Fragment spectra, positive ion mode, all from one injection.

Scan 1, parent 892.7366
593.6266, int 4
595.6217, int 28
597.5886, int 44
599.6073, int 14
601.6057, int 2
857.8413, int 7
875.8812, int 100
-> Best ion formula, uncertain: C57H98NO6+. This scan alone may not settle the call. Some main peaks are unassigned, so the spectrum may be mixed. Observed at 1565 s.

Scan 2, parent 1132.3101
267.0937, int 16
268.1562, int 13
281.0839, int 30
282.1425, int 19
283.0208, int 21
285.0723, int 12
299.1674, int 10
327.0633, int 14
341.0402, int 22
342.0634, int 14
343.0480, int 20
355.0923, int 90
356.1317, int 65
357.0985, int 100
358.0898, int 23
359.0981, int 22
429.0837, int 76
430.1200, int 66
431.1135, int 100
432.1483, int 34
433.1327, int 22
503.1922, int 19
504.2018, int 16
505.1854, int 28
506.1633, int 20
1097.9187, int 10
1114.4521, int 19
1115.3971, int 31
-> Reads as siloxane background ion. This scan alone may not settle the call. Observed at 1535 s.

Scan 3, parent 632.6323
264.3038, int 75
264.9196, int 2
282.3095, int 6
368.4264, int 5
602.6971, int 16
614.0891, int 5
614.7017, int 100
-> Reads as inorganic or metal-containing ion. Observed at 1523 s.

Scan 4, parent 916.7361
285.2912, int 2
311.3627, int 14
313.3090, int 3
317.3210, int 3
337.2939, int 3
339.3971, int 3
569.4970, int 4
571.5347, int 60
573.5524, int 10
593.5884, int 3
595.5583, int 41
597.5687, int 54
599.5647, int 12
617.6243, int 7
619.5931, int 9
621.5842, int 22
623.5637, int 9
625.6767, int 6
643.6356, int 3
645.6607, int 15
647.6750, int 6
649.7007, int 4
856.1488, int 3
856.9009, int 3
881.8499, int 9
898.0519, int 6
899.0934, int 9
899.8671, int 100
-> Best ion formula, uncertain: C59H98NO6+. Observed at 1571 s.

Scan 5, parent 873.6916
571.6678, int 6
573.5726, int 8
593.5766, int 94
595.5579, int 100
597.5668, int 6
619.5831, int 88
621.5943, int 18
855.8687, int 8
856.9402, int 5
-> The ion is C55H94NaO6+. This scan alone may not settle the call. Observed at 1587 s.

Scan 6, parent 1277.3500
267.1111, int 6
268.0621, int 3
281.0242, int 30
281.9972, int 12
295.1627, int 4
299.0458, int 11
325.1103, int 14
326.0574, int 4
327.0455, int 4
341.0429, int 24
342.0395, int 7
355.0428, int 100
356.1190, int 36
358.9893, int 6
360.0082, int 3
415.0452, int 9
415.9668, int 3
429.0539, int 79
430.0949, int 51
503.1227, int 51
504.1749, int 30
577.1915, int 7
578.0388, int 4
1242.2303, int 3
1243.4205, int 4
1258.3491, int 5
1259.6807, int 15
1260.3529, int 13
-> Reads as siloxane background ion. This scan alone may not settle the call. Observed at 1573 s.

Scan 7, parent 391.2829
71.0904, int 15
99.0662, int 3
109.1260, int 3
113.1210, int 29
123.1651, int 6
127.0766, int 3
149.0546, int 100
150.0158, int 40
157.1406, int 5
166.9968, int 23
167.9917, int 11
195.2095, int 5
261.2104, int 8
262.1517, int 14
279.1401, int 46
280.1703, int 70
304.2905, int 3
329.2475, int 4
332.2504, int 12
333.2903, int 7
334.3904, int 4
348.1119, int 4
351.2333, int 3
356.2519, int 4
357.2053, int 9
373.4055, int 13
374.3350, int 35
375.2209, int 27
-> Best ion formula, uncertain: C24H39O4+. Some main peaks are unassigned, so the spectrum may be mixed. Observed at 1548 s.

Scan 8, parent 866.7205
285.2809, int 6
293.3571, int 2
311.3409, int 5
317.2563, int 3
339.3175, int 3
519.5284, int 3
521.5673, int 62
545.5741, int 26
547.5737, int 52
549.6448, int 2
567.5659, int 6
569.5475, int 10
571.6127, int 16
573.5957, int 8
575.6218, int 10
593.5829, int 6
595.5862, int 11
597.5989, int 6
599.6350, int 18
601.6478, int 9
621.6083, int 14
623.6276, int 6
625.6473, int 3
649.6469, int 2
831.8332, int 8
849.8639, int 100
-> Best ion formula, uncertain: C55H96NO6+. Observed at 1579 s.

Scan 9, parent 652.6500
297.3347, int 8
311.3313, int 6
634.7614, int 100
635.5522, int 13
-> Best ion formula, uncertain: C42H84NO3+. The selected precursor is its M+2 isotope peak. Observed at 1524 s.

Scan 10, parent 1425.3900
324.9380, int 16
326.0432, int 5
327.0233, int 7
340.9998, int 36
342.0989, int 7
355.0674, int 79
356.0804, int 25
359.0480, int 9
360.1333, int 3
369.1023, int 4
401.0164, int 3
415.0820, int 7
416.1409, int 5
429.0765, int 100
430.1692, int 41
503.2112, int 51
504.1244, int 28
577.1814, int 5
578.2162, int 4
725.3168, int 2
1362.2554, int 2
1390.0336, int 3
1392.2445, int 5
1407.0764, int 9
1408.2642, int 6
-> Reads as siloxane background ion. This scan alone may not settle the call. Observed at 1607 s.

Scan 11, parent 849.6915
95.0852, int 2 "C7H11+"
109.1010, int 1 "C8H13+"
121.1010, int 1 "C9H13+"
123.1167, int 1 "C9H15+"
135.1167, int 1 "C10H15+"
211.2054, int 1 "C14H27O+"
237.2213, int 1 "C16H29O+"
263.2367, int 1 "C18H31O+"
303.2294, int 1 "C18H32NaO2+"
545.4561, int 2 "C35H61O4+"
547.4719, int 15 "C35H63O4+"
548.4747, int 3
549.4855, int 1
567.4379, int 2
569.4536, int 17
570.4570, int 4
571.4705, int 1
573.4868, int 6 "C37H65O4+"
574.4921, int 1
593.4540, int 1 "C37H62NaO4+"
595.4694, int 7
596.4729, int 2
599.5033, int 7 "C39H67O4+"
600.5075, int 2
621.4847, int 9 "C39H66NaO4+"
622.4885, int 2
623.5010, int 1
849.6927, int 100 "C53H94NaO6+ precursor"
-> Best ion formula, uncertain: C53H94NaO6+. Observed at 1609 s.

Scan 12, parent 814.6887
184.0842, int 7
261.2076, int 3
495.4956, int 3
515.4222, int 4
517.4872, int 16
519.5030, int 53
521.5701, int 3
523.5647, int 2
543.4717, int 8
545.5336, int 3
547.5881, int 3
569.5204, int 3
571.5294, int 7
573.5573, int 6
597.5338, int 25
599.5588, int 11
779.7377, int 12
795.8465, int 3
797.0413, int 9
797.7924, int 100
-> Best ion formula, uncertain: C51H92NO6+. Observed at 1550 s.

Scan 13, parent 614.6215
264.2682, int 100 "C18H34N+"
265.2716, int 15
368.3886, int 3
614.6234, int 16 "C42H80NO+ precursor"
-> Likely formula C42H83NO3 ([M+H-2H2O]+, ion C42H80NO+). Observed at 1521 s.

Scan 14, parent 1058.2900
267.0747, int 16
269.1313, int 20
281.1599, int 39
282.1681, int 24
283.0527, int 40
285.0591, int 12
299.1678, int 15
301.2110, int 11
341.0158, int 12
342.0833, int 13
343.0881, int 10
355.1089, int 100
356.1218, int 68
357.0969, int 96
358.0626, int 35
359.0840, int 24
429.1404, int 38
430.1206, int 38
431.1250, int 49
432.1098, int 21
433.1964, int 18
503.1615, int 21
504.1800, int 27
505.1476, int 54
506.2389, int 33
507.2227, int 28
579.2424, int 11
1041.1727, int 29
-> Reads as siloxane background ion. This scan alone may not settle the call. Observed at 1511 s.

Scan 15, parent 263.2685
104.9920, int 3
132.1380, int 100 "C7H18NO+ loss of C7H17NO"
146.1538, int 2
-> Best ion formula, uncertain: C14H35N2O2+. Observed at 1537 s.

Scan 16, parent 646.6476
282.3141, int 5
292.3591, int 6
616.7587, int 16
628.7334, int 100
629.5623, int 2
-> Reads as inorganic or metal-containing ion. This scan alone may not settle the call. Observed at 1543 s.

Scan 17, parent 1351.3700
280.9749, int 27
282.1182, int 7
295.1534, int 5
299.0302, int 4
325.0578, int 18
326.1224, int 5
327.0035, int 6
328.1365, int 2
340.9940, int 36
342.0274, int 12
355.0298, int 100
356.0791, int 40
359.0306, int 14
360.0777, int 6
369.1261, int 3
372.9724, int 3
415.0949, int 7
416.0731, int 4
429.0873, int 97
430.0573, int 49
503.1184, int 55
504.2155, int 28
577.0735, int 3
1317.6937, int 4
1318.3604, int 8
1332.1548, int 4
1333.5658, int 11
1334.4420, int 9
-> Reads as siloxane background ion. This scan alone may not settle the call. Observed at 1591 s.

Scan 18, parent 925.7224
93.0696, int 2 "C7H9+"
95.0852, int 2 "C7H11+"
109.1010, int 1 "C8H13+"
121.1010, int 2 "C9H13+"
325.2135, int 1 "C20H30NaO2+"
337.2731, int 2 "C21H37O3+"
339.2886, int 3 "C21H39O3+"
351.2288, int 1 "C22H32NaO2+"
575.5034, int 2 "C37H67O4+"
595.4697, int 2
597.4853, int 3
599.5035, int 5 "C39H67O4+"
601.5185, int 4 "C39H69O4+"
621.4858, int 11
622.4890, int 3
623.5014, int 7
624.5047, int 2
625.5185, int 4 "C41H69O4+"
643.4698, int 12
644.4720, int 3
645.4849, int 7
646.4887, int 2
647.5005, int 9
648.5062, int 2
649.5187, int 1 "C43H69O4+"
669.4850, int 2 "C43H66NaO4+"
671.5004, int 3
925.7255, int 100 "C59H98NaO6+ precursor"
-> Best ion formula, uncertain: C59H98NaO6+. Observed at 1614 s.

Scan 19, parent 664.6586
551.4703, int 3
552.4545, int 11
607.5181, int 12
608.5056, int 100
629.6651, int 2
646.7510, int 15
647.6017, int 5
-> Best ion formula, uncertain: C43H86NO3+. This scan alone may not settle the call. Some main peaks are unassigned, so the spectrum may be mixed. Observed at 1537 s.

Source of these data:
Species: Homo sapiens
Mass spectrometer: LTQ Velos ETD
Preparation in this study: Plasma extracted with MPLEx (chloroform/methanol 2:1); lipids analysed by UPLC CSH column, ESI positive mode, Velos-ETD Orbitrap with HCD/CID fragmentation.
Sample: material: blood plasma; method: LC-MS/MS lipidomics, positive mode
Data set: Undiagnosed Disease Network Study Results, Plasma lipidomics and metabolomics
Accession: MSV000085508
